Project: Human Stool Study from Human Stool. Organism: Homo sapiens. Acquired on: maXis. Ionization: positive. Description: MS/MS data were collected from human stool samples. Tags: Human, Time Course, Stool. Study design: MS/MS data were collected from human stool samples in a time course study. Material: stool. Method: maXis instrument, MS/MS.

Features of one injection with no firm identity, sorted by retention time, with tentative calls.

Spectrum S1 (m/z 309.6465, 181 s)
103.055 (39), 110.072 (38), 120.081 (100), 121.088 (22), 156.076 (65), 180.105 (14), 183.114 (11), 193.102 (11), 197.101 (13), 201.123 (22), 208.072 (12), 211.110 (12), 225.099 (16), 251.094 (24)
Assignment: By mass alone: 103.055 C8H7+. Formula: undetermined. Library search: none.

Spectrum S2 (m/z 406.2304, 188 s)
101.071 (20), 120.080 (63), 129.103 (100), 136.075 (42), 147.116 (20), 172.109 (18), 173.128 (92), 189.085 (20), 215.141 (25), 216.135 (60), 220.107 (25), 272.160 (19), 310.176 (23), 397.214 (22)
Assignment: By mass alone: 129.103 C6H13N2O+, 101.071 C4H9N2O+. Formula: undetermined. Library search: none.

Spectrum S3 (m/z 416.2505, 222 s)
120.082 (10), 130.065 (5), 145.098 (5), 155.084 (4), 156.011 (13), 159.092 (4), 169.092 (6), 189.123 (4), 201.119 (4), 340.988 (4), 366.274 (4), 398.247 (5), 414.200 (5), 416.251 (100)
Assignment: Best ion formula, uncertain: C21H35N3NaO4+. This ion alone may not settle the call.

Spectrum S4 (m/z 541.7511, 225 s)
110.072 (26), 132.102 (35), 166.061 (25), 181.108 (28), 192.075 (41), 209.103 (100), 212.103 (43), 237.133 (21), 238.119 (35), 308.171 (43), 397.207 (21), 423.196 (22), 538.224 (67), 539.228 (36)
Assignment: Formula: undetermined. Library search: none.

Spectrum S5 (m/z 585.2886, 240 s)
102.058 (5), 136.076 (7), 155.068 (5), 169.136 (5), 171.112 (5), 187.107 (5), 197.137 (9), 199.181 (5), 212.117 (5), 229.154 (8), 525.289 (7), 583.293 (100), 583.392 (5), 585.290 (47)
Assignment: Best ion formula, uncertain: C24H50KO13+. This ion alone may not settle the call. Some main peaks are unassigned, so the spectrum may be mixed.

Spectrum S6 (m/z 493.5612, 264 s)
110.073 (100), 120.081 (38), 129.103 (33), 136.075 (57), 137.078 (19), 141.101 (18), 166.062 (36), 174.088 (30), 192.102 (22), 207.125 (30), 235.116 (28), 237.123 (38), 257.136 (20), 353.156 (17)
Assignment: By mass alone: 129.103 C6H13N2O+, 120.081 C8H10N+. Formula: undetermined. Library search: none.

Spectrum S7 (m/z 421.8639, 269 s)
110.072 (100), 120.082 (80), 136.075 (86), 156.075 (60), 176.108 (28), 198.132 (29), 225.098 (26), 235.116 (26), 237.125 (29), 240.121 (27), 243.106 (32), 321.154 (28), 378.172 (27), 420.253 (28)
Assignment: By mass alone: 120.082 C8H10N+. Formula: undetermined. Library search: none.

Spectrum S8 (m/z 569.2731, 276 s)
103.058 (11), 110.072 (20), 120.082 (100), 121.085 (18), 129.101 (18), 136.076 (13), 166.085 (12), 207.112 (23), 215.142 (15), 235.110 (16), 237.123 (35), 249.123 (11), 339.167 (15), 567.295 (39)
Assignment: By mass alone: 120.082 C8H10N+. Formula: undetermined. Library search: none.

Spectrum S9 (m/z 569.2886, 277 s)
110.071 (30) C5H8N3+, 120.081 (100) C8H10N+, 129.102 (23) C6H13N2O+, 193.102 (12) C15H13+, 215.141 (10), 221.128 (14) C12H17N2O2+, 223.154 (12), 229.115 (11) C5H17N4O6+, 237.124 (11) C12H17N2O3+, 249.123 (12) C13H17N2O3+, 260.090 (12), 269.152 (11), 465.223 (11), 567.301 (31)
Assignment: Best ion formula, uncertain: C25H41N6O9+. This spectrum alone may not be enough to confirm it. (p = 0.70)

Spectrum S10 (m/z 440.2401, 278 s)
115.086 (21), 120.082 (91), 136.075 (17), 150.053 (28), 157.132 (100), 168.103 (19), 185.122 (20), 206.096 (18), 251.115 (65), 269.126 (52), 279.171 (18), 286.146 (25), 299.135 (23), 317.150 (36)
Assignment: By mass alone: 120.082 C8H10N+, 115.086 C5H11N2O+. Formula: undetermined. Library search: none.

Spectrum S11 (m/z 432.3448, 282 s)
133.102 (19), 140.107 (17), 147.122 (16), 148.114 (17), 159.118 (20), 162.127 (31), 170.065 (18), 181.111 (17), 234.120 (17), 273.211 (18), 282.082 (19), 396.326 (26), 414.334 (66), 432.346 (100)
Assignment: Best ion formula, uncertain: C27H46NO3+.

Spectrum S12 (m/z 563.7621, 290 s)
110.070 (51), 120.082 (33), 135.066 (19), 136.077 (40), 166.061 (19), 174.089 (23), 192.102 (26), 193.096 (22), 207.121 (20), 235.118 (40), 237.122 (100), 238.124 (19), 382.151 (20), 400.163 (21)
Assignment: By mass alone: 120.082 C8H10N+. Formula: undetermined. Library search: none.

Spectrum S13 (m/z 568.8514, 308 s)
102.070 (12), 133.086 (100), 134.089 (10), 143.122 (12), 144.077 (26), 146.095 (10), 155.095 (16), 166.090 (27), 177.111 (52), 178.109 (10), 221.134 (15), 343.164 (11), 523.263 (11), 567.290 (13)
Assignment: Formula: undetermined. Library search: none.

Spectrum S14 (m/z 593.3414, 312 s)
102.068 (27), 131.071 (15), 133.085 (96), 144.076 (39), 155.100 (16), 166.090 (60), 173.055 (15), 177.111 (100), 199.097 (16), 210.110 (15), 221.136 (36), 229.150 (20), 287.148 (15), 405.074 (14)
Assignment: By mass alone: 173.055 C6H9N2O4+, 144.076 C5H10N3O2+. Formula: undetermined. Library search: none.

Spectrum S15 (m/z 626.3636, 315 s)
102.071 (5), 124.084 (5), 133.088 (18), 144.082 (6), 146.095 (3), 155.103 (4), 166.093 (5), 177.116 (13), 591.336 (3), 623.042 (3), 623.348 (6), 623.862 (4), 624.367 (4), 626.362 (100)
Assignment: Best ion formula, uncertain: C34H49N4O7+. The selected precursor is its M+1 isotope peak. (p = 0.61)

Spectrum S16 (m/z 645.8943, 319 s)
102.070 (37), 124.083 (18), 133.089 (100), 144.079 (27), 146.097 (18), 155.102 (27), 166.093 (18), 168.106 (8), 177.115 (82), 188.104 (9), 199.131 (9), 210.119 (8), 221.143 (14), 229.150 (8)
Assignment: By mass alone: 146.097 C10H12N+. Formula: undetermined. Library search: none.

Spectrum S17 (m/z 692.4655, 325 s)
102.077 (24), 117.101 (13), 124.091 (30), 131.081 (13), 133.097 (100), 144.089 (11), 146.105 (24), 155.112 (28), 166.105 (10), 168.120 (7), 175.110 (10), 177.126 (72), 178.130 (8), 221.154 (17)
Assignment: By mass alone: 131.081 C5H11N2O2+, 117.101 C5H13N2O+. Formula: undetermined. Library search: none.

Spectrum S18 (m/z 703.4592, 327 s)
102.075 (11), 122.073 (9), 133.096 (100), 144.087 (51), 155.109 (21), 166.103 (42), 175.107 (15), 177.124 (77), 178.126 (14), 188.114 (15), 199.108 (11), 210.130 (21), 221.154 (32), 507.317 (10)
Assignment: By mass alone: 133.096 C5H13N2O2+. Formula: undetermined. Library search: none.

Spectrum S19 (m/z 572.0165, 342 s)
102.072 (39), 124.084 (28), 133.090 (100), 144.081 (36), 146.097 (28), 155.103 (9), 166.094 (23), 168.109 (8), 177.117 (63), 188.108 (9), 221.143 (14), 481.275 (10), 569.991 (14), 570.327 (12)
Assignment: By mass alone: 146.097 C10H12N+, 144.081 C10H10N+. Formula: undetermined. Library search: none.

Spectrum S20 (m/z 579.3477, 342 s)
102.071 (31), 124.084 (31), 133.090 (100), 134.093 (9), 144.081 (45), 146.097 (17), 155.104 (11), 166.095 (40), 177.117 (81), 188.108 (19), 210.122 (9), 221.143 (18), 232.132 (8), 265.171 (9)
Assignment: By mass alone: 146.097 C10H12N+, 144.081 C10H10N+. Formula: undetermined. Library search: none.

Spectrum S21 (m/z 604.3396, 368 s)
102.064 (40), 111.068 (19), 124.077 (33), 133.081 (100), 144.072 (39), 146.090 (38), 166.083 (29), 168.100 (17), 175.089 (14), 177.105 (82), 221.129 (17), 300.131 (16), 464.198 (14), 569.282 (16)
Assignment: By mass alone: 124.077 C7H10NO+. Formula: undetermined. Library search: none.

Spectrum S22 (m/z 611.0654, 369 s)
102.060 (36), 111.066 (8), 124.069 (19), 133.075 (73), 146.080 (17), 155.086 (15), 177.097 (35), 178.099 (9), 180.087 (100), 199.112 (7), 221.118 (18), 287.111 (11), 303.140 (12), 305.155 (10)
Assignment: By mass alone: 155.086 C12H11+, 146.080 C6H12NO3+, 111.066 C4H7N4+. Formula: undetermined. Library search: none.

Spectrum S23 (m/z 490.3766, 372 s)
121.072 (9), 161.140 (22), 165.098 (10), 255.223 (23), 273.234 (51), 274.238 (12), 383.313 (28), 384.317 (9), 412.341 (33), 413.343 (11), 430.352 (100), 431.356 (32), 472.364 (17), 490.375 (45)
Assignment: By mass alone: 161.140 C6H17N4O+. Formula: undetermined. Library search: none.

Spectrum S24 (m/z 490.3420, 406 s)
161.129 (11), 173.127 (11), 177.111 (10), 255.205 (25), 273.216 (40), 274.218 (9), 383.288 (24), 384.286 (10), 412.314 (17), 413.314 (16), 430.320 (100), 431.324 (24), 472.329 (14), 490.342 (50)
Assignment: Losses from the precursor: C2H4O2 to 430.320. Formula: undetermined. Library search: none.

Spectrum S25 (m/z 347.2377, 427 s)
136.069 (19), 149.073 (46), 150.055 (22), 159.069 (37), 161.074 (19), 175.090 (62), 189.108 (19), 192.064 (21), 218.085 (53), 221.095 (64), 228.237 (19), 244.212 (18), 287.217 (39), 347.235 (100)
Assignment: Losses from the precursor: C2H4O2 to 287.217. Formula: undetermined. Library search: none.

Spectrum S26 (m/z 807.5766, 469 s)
158.157 (8), 344.099 (6), 393.259 (7), 412.243 (9), 413.265 (100) C24H38NaO4+, 414.272 (40), 415.280 (38) C24H40NaO4+, 415.341 (8) C24H47O5+, 416.281 (18), 417.290 (9), 437.190 (44), 438.194 (28), 453.167 (9), 694.424 (6)
Assignment: Best ion formula, uncertain: C48H80NaO8+. (p = 0.52)

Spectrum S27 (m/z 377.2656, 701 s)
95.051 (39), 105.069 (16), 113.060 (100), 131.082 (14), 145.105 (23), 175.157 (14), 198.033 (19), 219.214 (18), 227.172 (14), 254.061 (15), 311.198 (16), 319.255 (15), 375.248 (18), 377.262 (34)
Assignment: Formula: undetermined. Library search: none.

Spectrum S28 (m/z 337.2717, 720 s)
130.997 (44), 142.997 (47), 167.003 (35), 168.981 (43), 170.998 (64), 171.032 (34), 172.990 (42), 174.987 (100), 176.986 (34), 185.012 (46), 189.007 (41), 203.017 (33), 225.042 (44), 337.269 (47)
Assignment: Composition C19H38NaO3+; not identified further. This ion alone may not settle the call. Some main peaks are unassigned, so the spectrum may be mixed.

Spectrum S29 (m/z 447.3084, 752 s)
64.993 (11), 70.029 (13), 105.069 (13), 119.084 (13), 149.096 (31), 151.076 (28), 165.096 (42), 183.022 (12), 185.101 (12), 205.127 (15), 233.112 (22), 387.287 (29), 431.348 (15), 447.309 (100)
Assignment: Losses from the precursor: C2H4O2 to 387.287. By mass alone: 70.029 C3H4NO+. Formula: undetermined. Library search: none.
